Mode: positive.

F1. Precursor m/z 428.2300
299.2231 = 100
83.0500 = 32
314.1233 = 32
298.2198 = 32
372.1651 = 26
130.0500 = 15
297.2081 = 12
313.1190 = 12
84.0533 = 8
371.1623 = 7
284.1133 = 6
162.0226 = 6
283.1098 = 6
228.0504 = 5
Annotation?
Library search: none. No confident formula. Neutral losses: C4H8 to 372.1651. Small ions: 130.0500 C5H8NO3+, 83.0500 C5H7O+. Elutes at 76.4 min.

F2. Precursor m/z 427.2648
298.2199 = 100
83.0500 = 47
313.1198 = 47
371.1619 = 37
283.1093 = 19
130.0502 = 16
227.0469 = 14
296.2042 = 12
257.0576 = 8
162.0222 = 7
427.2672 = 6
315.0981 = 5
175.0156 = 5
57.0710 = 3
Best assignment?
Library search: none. No confident formula. Neutral losses: C5H7NO3 to 298.2199. Small ions: 130.0502 C5H8NO3+, 83.0500 C5H7O+. Elutes at 76.4 min.

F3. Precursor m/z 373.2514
328.2272 = 100 C21H30NO2+ (loss of CH3NO)
373.2546 = 50
236.2006 = 34 C15H26NO+
356.2215 = 8 C22H30NO3+ (loss of NH3)
96.0453 = 6 C5H6NO+
284.2365 = 5 C20H30N+ (loss of C2H3NO3)
202.0869 = 4 C12H12NO2+
188.0706 = 3
176.0723 = 3
59.9526 = 3
230.8405 = 3
Identity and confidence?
Best ion formula, uncertain: C22H33N2O3+. Elutes at 76.5 min.

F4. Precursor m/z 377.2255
377.2219 = 100 precursor
269.1541 = 28 C18H21O2+
349.2286 = 21 C23H29N2O+ (loss of CO)
359.2128 = 6 C24H27N2O+ (loss of H2O)
249.0655 = 4 C15H9N2O2+
188.7754 = 4
66.0649 = 4
61.9686 = 4
Identity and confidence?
Best ion formula, uncertain: C24H29N2O2+. Elutes at 76.7 min.

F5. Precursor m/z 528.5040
528.5000 = 100 precursor
283.2633 = 85 C18H35O2+
272.2583 = 81 C16H34NO2+
255.2334 = 17 C16H31O2+
300.2903 = 16 C18H38NO2+
466.4630 = 5 C30H60NO2+ (loss of C2H6O2)
283.2932 = 5
175.1568 = 4
59.0504 = 4
458.8656 = 4
151.0178 = 4
175.8460 = 3
57.0712 = 3
What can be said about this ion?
Best ion formula, uncertain: C32H66NO4+. Elutes at 76.7 min.
Structure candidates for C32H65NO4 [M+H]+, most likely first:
  0.10 CCCCCCCCCCCCCCCC(=O)OCCN(CCCCCCCCCC)CCOCCO (in silico)
  0.90 something else

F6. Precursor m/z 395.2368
377.2224 = 100 C24H29N2O2+ (loss of H2O)
269.1536 = 16 C18H21O2+
359.2115 = 8 C24H27N2O+ (loss of 2 H2O)
349.2278 = 6 C23H29N2O+ (loss of CH2O2)
What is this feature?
Best ion formula, uncertain: C24H31N2O3+. Elutes at 76.7 min.

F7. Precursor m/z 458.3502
89.0605 = 100
121.0653 = 69 C8H9O+
165.0911 = 66 C10H13O2+
133.0863 = 63
71.0865 = 62 C5H11+
315.1813 = 38 C16H27O6+
247.2055 = 31 C17H27O+
85.1018 = 28 C6H13+
291.2329 = 28
209.1177 = 25 C12H17O3+
57.0709 = 21 C4H9+
177.1131 = 6
227.1276 = 6 C12H19O4+
291.8513 = 5
What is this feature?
[M+NH4]+ of C25H44O6; a weak lead is CCCCCCCCCc1ccc(OCCOCCOCCOCCOCCO)cc1 or something close to it. Likely class: Benzene and substituted derivatives. Elutes at 76.8 min.
Structure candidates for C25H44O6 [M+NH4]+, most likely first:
  0.28 CCCCCCC(C)(C)c1ccc(OCCOCCOCCOCCOCCO)cc1
  0.14 CCCCCCCCCc1ccc(OCCOCCOCCOCCOCCO)cc1
  0.58 something else

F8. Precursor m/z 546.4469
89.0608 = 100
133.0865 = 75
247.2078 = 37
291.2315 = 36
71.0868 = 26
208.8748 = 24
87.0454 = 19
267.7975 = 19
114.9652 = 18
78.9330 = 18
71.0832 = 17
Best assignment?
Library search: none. No confident formula. Small ions: 133.0865 C6H13O3+, 89.0608 C4H9O2+. Elutes at 77.1 min.

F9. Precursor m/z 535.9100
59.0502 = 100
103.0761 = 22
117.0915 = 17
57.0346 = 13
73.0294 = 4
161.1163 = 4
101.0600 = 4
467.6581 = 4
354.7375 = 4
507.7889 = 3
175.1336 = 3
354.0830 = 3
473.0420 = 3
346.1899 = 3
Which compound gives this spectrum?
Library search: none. No confident formula. Small ions: 117.0915 C6H13O2+, 103.0761 C5H11O2+, 59.0502 C3H7O+, 57.0346 C3H5O+. Elutes at 77.1 min.

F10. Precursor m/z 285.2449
155.0704 = 100
285.2430 = 88 precursor
57.0710 = 65 C4H9+
81.0708 = 53 C6H9+
71.0865 = 53 C5H11+
85.1019 = 39 C6H13+
95.0866 = 33 C7H11+
109.1022 = 21 C8H13+
57.0347 = 21
233.9011 = 20
69.0710 = 19 C5H9+
109.0655 = 19 C7H9O+
127.0760 = 12 C7H11O2+
229.2171 = 9 C14H29O2+ (loss of C3H4O)
Annotation?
Composition C17H33O3+; not identified further. Likely class: Glycerolipids. Elutes at 77.1 min.

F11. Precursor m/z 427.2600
409.2490 = 100 C25H33N2O3+ (loss of H2O)
427.2596 = 57 precursor
172.0392 = 30 C10H6NO2+
349.2273 = 28 C23H29N2O+ (loss of C2H6O3)
177.0667 = 20 C9H9N2O2+
381.2538 = 19 C24H33N2O2+ (loss of CH2O2)
92.0501 = 17 C6H6N+
249.1862 = 11 C16H25O2+
367.2404 = 9 C23H31N2O2+ (loss of C2H4O2)
94.0298 = 8 C5H4NO+
238.2179 = 8 C15H28NO+
189.1636 = 5 C14H21+
395.2323 = 5 C24H31N2O3+ (loss of CH4O)
119.0863 = 5 C9H11+
What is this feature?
Best ion formula, uncertain: C25H35N2O4+. Elutes at 77.2 min.

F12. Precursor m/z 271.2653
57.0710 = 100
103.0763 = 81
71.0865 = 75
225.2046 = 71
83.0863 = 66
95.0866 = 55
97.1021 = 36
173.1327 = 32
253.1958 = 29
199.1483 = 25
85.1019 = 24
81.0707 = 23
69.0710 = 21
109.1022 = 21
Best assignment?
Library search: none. Tentative formulas, best first: C17H35O2+, score 0.72. The first would be C17H34O2 as [M+H]+. Assuming C17H35O2+: fragment formulas: 109.1022 C8H13+, 103.0763 C5H11O2+, 97.1021 C7H13+, 95.0866 C7H11+, 85.1019 C6H13+, 83.0863 C6H11+, 81.0707 C6H9+, 71.0865 C5H11+, 69.0710 C5H9+, 57.0710 C4H9+. Elutes at 77.3 min.

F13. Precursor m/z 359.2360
359.2331 = 100 precursor
327.2067 = 67 C20H27N2O2+ (loss of CH4O)
314.2107 = 21 C20H28NO2+ (loss of CH3NO)
342.2056 = 20 C21H28NO3+ (loss of NH3)
248.2020 = 16 C16H26NO+
219.0770 = 16 C11H11N2O3+
126.0554 = 12 C6H8NO2+
284.2018 = 7 C19H26NO+ (loss of C2H5NO2)
234.1847 = 7 C15H24NO+
299.2140 = 4 C19H27N2O+ (loss of C2H4O2)
206.0687 = 4
341.2613 = 4
95.0859 = 4 C7H11+
249.8468 = 3
Annotation?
Best ion formula, uncertain: C21H31N2O3+. Elutes at 77.3 min.

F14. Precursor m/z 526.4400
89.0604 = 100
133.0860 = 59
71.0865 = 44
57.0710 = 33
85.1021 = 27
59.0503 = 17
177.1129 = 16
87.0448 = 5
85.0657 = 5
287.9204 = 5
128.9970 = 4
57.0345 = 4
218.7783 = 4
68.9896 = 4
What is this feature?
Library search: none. No confident formula. Small ions: 89.0604 C4H9O2+, 87.0448 C4H7O2+, 85.1021 C6H13+, 85.0657 C5H9O+, 71.0865 C5H11+. Elutes at 77.5 min.

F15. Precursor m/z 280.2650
95.0863 = 100 C7H11+
263.2372 = 87 C18H31O+ (loss of NH3)
245.2265 = 82 C18H29+ (loss of H2O + NH3)
81.0708 = 78 C6H9+
109.1018 = 77 C8H13+
69.0708 = 67 C5H9+
83.0865 = 65 C6H11+
67.0552 = 45 C5H7+
123.1173 = 44 C9H15+
97.1015 = 38 C7H13+
280.2625 = 35 precursor
57.0710 = 35 C4H9+
133.1013 = 35 C10H13+
147.1170 = 32 C11H15+
Annotation?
Tentatively the lipid FA 18:2 amide (C18H33NO, [M+H]+). Elutes at 77.7 min.

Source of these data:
Organism or sample type: Streptomyces coelicolor
Acquired on: Diones UltiMate 3000
Preparation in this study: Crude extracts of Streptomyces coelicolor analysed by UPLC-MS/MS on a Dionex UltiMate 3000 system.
Data set: Streptomyces data August 2019
